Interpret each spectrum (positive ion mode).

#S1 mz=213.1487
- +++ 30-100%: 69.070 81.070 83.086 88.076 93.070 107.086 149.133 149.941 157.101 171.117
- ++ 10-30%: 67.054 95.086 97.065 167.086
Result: Composition C12H21O3+; not identified further. A better scan would help confirm this. Estimated probability 0.96. It comes off at 4.5 min.
Peak assignments: 149.133 C11H17+ (CH2O2 + H2O lost); 107.086 C8H11+ (C4H10O3 lost); 97.065 C6H9O+ (C6H12O2 lost); 95.086 C7H11+ (C5H10O3 lost); 93.070 C7H9+ (C5H12O3 lost); 83.086 C6H11+ (C6H10O3 lost); 81.070 C6H9+ (C6H12O3 lost); 69.070 C5H9+ (C7H12O3 lost); 67.054 C5H7+ (C7H14O3 lost)

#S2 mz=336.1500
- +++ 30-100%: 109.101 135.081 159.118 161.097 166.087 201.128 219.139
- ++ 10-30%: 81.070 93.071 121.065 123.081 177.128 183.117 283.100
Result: Small ions: 159.118 C12H15+, 135.081 C9H11O+, 123.081 C8H11O+, 121.065 C8H9O+, 109.101 C8H13+, 93.071 C7H9+, 81.070 C6H9+. It comes off at 3.2 min.

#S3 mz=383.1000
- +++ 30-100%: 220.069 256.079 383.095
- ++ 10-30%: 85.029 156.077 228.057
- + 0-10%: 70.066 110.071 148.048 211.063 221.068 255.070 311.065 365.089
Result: Small ions: 110.071 C5H8N3+, 85.029 C4H5O2+, 70.066 C4H8N+. It comes off at 0.3 min.

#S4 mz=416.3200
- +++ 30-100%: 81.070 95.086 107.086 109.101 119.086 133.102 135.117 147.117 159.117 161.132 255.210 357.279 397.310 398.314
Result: Small ions: 161.132 C12H17+, 159.117 C12H15+, 147.117 C11H15+, 135.117 C10H15+, 133.102 C10H13+, 119.086 C9H11+, 109.101 C8H13+, 107.086 C8H11+, 95.086 C7H11+, 81.070 C6H9+. It comes off at 5.1 min.

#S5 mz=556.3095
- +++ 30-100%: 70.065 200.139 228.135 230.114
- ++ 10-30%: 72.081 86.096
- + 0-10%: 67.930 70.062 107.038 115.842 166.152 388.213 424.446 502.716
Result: Ion formula probably C24H42N7O8+. Estimated probability 0.54. It comes off at 2.2 min.
Chance of each structure for C24H41N7O8 [M+H]+: 0.05 CC(NC(=O)CN)C(=O)NC(C(=O)NC(C(=O)N1CCCC1C(=O)NC(CC(N)=O)C(=O)O)C(C)C)C(C)C; 0.05 CCC(C)C(NC(=O)C(N)CC(N)=O)C(=O)NC(C(=O)N1CCCC1C(=O)NC(CC(N)=O)C(=O)O)C(C)C (in silico); 0.90 something else
Peak assignments: 230.114 C9H16N3O4+; 228.135 C10H18N3O3+; 200.139 C9H18N3O2+; 86.096 C5H12N+; 72.081 C4H10N+; 70.065 C4H8N+

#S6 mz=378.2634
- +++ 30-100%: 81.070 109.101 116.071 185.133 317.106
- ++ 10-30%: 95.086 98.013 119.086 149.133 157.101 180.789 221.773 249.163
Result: Ion formula probably C22H36NO4+. Estimated probability 0.81. It comes off at 4.4 min.
Peak assignments: 249.163 C19H21+ (C3H15NO4 lost); 185.133 C14H17+ (C8H19NO4 lost); 157.101 C12H13+; 149.133 C11H17+; 119.086 C9H11+; 116.071 C5H10NO2+; 109.101 C8H13+; 95.086 C7H11+; 81.070 C6H9+

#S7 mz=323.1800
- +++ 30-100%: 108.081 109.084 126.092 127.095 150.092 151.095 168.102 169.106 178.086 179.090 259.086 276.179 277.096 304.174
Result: Small ions: 150.092 C9H12NO+, 126.092 C7H12NO+, 108.081 C7H10N+. It comes off at 3.6 min.

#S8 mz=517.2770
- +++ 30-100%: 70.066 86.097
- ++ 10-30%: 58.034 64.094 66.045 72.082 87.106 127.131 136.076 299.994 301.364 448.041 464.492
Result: Small ions: 136.076 C8H10NO+, 86.097 C5H12N+, 72.082 C4H10N+, 70.066 C4H8N+. It comes off at 2.9 min.

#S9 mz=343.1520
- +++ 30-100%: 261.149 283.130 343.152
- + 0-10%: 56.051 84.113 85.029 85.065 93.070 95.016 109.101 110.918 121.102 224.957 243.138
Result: Ion formula probably C18H24NaO5+. Estimated probability 0.82. It comes off at 5.3 min.
Peak assignments: 343.152 precursor; 283.130 C16H20NaO3+ (C2H4O2 lost); 261.149 C16H21O3+ (C2H3NaO2 lost); 243.138 C16H19O2+ (C2H5NaO3 lost); 121.102 C9H13+; 109.101 C8H13+; 93.070 C7H9+; 85.065 C5H9O+; 85.029 C4H5O2+

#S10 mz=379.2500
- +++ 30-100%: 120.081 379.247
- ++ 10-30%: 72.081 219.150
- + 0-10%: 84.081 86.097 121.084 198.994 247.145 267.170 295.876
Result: Small ions: 120.081 C8H10N+, 86.097 C5H12N+, 84.081 C5H10N+, 72.081 C4H10N+. It comes off at 3.1 min.

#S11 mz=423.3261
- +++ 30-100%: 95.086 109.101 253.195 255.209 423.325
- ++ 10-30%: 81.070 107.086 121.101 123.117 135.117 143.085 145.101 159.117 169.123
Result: Ion formula probably C29H43O2+. The call may need more than this one scan. Estimated probability 0.81. It comes off at 6.2 min.
Peak assignments: 423.325 precursor; 253.195 C19H25+ (C10H18O2 lost); 169.123 C10H17O2+; 159.117 C12H15+; 145.101 C11H13+; 143.085 C11H11+; 135.117 C10H15+; 123.117 C9H15+; 121.101 C9H13+; 109.101 C8H13+; 107.086 C8H11+; 95.086 C7H11+; 81.070 C6H9+

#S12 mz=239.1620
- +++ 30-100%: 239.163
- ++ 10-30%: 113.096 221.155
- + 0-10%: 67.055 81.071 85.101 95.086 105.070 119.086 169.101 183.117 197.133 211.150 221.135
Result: Small ions: 85.101 C6H13+. It comes off at 4.2 min.

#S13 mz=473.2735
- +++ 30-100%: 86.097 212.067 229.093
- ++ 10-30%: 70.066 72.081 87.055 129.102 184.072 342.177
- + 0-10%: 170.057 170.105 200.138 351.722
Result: Ion C20H37N6O7+, likely [M+H]+ of C20H36N6O7; structure open. Estimated probability 0.82. It comes off at 2.6 min.
Peak assignments: 342.177 C14H24N5O5+ (C6H13NO2 lost); 229.093 C8H13N4O4+; 212.067 C8H10N3O4+; 184.072 C7H10N3O3+; 170.057 C6H8N3O3+; 129.102 C6H13N2O+; 87.055 C3H7N2O+; 86.097 C5H12N+; 72.081 C4H10N+; 70.066 C4H8N+

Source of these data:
Organism or sample type: Rattus norvegicus
Mass spectrometer: Q Exactive
Preparation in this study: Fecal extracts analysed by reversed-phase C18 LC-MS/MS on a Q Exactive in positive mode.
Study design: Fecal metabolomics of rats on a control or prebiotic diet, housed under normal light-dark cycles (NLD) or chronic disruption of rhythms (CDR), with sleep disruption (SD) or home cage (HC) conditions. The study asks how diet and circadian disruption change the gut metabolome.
Run details: treatment: prebiotic diet; material: feces; setting: chronic disruption of rhythms
Study: ONR Primary - Rat - fecal
